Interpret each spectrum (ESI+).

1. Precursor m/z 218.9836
84.9608 | 17.5; 167.1262 | 12.7; 190.9886 | 14.8 C5H5Cl2N4+ loss of CO; 200.9731 | 50.0 C6H3Cl2N4+ loss of H2O; 218.9833 | 100.0 C6H5Cl2N4O+ (precursor)
Tentative composition C6H5Cl2N4O+.

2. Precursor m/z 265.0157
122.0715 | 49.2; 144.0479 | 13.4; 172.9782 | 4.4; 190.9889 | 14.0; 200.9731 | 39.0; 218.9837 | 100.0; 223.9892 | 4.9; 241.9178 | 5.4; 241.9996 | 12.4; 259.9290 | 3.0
Likely metal adduct ion.

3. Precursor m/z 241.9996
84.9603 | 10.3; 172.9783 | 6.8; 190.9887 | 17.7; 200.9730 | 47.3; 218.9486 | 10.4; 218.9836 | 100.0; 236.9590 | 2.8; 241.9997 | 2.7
Likely inorganic or metal-containing ion.

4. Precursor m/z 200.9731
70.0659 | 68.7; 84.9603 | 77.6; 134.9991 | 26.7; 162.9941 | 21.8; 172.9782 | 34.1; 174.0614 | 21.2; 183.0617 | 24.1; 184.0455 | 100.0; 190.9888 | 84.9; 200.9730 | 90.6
Tentative composition C6H3Cl2N4+. Another ion of the same compound would help confirm this. Some main peaks are unassigned, so the spectrum may be mixed.

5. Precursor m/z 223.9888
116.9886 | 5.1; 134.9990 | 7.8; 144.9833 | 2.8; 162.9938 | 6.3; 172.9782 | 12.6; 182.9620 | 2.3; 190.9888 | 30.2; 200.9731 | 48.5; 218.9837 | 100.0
Likely metal adduct ion.

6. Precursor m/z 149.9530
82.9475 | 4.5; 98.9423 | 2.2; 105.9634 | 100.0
Likely inorganic or metal-containing ion.

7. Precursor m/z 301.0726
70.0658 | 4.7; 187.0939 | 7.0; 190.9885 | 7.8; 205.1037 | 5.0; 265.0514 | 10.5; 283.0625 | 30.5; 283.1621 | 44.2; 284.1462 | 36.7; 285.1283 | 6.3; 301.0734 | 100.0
Neutral losses: H2O to 283.0625, 2 H2O to 265.0514. Fragments with one fitting formula: 70.0658 C4H8N+.

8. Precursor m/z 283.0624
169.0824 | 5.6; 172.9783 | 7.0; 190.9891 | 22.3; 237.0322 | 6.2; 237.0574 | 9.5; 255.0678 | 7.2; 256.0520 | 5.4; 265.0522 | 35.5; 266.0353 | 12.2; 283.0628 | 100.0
Neutral losses: H2O to 265.0522, HCN to 256.0520, CO to 255.0678, CH2O2 to 237.0574.

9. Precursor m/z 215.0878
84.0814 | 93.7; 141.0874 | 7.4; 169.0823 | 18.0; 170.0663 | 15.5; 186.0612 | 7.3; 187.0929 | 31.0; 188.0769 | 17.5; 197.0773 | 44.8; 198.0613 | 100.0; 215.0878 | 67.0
Neutral losses: NH3 to 198.0613, H2O to 197.0773, CO to 187.0929, CH2O2 to 169.0823.

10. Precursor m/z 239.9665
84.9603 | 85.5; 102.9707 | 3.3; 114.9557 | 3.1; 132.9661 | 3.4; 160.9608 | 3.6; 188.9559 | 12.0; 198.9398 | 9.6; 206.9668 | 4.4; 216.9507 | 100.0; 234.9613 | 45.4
Likely inorganic or metal-containing ion.

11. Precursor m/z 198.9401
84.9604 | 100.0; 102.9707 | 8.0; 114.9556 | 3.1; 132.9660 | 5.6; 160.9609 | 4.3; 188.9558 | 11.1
Likely inorganic or metal-containing ion.

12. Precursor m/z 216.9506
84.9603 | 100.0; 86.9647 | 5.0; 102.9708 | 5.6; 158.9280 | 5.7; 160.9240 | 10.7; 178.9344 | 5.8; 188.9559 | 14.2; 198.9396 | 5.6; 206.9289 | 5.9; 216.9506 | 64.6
Likely inorganic or metal-containing ion.

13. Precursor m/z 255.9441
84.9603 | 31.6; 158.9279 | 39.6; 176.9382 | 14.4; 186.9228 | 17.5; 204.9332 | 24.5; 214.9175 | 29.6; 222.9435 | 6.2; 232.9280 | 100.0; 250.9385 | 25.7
Likely inorganic or metal-containing ion.

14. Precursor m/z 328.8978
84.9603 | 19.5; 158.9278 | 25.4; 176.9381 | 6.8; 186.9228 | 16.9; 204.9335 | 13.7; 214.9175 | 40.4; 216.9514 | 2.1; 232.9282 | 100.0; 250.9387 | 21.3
Likely inorganic or metal-containing ion.

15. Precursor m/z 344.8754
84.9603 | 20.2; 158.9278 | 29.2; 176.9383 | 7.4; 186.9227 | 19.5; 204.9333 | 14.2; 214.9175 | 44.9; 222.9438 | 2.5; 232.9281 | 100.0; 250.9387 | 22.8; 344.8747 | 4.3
Likely inorganic or metal-containing ion.

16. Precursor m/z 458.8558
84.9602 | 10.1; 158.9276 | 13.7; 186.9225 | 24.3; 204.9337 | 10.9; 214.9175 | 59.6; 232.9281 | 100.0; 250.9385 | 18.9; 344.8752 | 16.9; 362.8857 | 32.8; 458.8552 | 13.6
Likely inorganic or metal-containing ion.

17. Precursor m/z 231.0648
56.9657 | 9.6; 84.0813 | 6.4; 112.0074 | 5.3; 157.0649 | 26.9 C11H9O+ loss of C2H2O3; 159.0809 | 5.0 C11H11O+ loss of C2O3; 185.0598 | 12.6 C12H9O2+ loss of CH2O2; 203.0704 | 100.0 C12H11O3+ loss of CO; 214.0388 | 4.7; 221.0810 | 22.9; 231.0656 | 5.7 C13H11O4+ (precursor)
Tentative composition C13H11O4+.

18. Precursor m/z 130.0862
84.0814 | 100.0 C5H10N+ loss of CH2O2; 130.0864 | 16.9 C6H12NO2+ (precursor)
[M+H]+ of C6H11NO2; best candidate, uncertain: Pipecolic acid, O=C(O)C1CCCCN1. Class: Carboxylic acids and derivatives.
Possible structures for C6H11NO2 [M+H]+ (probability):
  Pipecolic acid, O=C(O)C1CCCCN1 0.67
  other 0.33

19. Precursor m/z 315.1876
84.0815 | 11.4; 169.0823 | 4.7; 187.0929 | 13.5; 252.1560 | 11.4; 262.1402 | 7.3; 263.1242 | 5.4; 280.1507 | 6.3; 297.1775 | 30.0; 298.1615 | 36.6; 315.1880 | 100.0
Tentative formulas, best first: C19H24FN2O+ (50% of fragment height). Neutral losses: NH3 to 298.1615, H2O to 297.1775, H2O + NH3 to 280.1507. Fragments with one fitting formula: 84.0815 C5H10N+. Often a marker: 84.0815 (lysine or pipecolate immonium); isomers are possible.

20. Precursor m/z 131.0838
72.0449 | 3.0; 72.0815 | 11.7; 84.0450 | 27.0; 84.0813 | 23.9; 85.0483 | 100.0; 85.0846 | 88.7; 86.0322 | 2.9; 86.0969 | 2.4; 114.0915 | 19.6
Fragments with one fitting formula: 84.0813 C5H10N+, 84.0450 C4H6NO+, 72.0815 C4H10N+. Often a marker: 84.0813 (lysine or pipecolate immonium), 84.0450 (glutamate or glutamine fragment); isomers are possible.

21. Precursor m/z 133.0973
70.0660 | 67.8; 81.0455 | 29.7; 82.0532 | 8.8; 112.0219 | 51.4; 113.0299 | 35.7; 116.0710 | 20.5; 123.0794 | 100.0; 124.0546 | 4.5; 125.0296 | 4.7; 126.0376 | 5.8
Likely formula C5H12N2O2 ([M+H]+, ion C5H13N2O2+). Some main peaks are unassigned, so the spectrum may be mixed.

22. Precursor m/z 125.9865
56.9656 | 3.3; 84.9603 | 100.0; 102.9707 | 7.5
Likely calcium adduct ion: CaC3H4NO2+.

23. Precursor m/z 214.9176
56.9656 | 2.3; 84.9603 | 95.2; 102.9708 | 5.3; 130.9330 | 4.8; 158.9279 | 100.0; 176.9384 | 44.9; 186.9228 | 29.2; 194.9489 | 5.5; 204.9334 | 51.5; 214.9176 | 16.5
Likely inorganic or metal-containing ion.

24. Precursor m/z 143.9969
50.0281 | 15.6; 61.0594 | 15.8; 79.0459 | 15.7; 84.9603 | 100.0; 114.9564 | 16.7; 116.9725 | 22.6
Likely inorganic or metal-containing ion.

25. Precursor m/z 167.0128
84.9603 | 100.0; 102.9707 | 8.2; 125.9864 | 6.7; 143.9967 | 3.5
Likely inorganic or metal-containing ion.

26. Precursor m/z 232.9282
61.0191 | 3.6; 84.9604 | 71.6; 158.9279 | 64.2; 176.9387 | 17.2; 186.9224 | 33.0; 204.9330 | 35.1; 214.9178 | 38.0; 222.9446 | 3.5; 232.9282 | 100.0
Likely inorganic or metal-containing ion.

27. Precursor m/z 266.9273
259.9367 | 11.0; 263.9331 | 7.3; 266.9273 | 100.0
Likely inorganic or metal-containing ion. A better scan would help confirm this.

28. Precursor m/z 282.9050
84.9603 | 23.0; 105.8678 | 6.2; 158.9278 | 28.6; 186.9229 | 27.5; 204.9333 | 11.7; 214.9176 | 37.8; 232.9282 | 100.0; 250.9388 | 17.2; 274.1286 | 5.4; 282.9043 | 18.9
Likely inorganic or metal-containing ion.

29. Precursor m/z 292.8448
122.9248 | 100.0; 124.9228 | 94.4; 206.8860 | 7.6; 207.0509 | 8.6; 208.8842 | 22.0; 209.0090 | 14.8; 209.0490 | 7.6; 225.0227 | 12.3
Likely inorganic or metal-containing ion.

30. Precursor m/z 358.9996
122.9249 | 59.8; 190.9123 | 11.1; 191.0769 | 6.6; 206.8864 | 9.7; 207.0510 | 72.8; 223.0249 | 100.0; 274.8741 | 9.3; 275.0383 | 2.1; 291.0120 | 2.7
Likely inorganic or metal-containing ion.
